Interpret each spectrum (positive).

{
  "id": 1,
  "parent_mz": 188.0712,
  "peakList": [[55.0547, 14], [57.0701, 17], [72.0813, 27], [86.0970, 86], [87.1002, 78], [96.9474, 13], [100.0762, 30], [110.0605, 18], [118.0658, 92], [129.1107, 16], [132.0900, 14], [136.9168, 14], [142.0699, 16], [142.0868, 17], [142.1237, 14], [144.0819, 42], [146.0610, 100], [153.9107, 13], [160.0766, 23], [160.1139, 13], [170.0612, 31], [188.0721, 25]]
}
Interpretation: The ion is C11H10NO2+. Energy setting: 50.

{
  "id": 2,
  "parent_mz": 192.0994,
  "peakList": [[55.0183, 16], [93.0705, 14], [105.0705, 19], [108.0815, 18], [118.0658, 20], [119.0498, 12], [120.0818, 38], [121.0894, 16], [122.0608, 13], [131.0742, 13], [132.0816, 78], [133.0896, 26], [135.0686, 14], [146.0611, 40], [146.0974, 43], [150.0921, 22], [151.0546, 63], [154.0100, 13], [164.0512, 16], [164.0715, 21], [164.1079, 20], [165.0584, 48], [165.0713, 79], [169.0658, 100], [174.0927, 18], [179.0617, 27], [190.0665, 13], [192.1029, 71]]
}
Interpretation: By mass alone: 150.0921 C9H12NO+, 122.0608 C7H8NO+, 118.0658 C8H8N+, 108.0815 C7H10N+, 93.0705 C7H9+, 55.0183 C3H3O+. Energy setting: 60.

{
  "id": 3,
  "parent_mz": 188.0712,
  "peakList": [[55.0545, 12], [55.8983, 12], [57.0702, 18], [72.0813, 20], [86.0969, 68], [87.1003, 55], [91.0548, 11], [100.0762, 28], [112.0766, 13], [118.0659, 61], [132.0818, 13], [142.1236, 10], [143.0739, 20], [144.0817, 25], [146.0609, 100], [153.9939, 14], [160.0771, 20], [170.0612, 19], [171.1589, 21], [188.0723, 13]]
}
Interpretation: The ion is C11H10NO2+. Energy setting: 50.

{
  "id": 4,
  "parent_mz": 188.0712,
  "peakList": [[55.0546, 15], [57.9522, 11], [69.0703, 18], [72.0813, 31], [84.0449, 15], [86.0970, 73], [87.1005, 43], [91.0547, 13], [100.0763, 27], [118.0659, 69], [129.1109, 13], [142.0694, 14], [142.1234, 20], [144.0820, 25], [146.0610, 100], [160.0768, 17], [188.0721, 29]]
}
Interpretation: The ion is C11H10NO2+. Energy setting: 50.

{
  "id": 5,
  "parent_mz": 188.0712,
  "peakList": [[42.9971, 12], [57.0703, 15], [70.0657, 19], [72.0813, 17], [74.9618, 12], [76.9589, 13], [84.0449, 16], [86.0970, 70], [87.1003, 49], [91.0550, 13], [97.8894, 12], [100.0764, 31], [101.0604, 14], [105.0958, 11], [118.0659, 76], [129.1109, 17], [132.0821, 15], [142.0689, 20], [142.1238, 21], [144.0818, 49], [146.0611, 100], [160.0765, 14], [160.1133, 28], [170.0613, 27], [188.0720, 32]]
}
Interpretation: The ion is C11H10NO2+. Energy setting: 50.

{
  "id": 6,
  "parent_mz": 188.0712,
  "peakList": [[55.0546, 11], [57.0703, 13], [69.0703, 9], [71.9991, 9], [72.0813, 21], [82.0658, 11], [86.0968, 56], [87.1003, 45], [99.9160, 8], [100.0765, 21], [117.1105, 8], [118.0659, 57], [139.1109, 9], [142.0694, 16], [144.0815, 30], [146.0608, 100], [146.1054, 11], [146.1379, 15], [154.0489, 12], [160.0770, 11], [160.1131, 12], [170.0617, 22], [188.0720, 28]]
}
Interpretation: The ion is C11H10NO2+. Energy setting: 50.

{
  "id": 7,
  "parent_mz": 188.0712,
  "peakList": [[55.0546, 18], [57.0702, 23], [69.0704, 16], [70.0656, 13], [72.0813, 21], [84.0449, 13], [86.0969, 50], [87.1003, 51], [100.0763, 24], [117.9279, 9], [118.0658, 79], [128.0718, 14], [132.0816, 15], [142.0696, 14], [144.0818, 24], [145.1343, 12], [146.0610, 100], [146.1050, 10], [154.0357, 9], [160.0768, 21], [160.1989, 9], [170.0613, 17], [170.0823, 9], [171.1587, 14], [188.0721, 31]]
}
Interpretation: The ion is C11H10NO2+. Energy setting: 50.

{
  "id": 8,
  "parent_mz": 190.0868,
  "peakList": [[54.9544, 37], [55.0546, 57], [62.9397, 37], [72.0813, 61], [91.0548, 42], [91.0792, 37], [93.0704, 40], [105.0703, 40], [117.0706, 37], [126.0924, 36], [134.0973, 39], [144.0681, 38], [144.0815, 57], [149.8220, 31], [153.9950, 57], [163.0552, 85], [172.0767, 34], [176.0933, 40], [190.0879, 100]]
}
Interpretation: Likely formula C11H11NO2 ([M+H]+, ion C11H12NO2+). Energy setting: 60.

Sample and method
MS platform: Thermo Orbitrap Exploris 480
Study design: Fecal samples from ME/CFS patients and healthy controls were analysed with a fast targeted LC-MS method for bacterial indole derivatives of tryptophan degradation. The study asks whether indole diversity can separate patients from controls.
Clinical group: healthy control
Extract: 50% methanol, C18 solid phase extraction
Material: feces
This injection: condition: Control; chromatography: Reversed phase; CORTECS UPLC T3 (50 x 2.1mm, 1.6um)
Dataset: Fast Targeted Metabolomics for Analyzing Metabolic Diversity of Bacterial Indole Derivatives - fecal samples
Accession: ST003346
